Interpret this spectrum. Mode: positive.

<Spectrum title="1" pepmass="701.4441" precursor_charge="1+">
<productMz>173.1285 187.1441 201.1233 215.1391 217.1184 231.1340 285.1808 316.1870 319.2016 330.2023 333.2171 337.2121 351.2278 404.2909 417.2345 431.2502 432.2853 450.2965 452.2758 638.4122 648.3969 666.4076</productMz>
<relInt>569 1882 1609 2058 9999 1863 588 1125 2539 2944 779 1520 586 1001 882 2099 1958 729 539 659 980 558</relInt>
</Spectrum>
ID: Best ion formula, uncertain: C33H61N6O10+. This ion alone may not settle the call. RT 316 s.
Peak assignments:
  173.1285: C8H17N2O2+
  187.1441: C9H19N2O2+
  215.1391: C10H19N2O3+
  217.1184: C9H17N2O4+
  231.1340: C10H19N2O4+
  285.1808: C14H25N2O4+
  316.1870: C14H26N3O5+
  319.2016: C18H27N2O3+
  330.2023: C15H28N3O5+
  333.2171: C19H29N2O3+
  404.2909: C23H38N3O3+
  417.2345: C18H33N4O7+
  431.2502: C19H35N4O7+
  432.2853: C24H38N3O4+
  450.2965: C24H40N3O5+
  452.2758: C23H38N3O6+
  638.4122: C32H56N5O8+ (loss of CH5NO2)
  648.3969: C33H54N5O8+ (loss of 2 H2O + NH3)
  666.4076: C33H56N5O9+ (loss of H2O + NH3)

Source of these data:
Species: Streptomyces sp.
Mass spectrometer: Q Exactive
Time: 14 days
Material: culture extract
Extract: methanol
Method: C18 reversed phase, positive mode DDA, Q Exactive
Medium: ISP-2 agar
Study: 100 actinobacteria strains in ISP-2 media
Keywords: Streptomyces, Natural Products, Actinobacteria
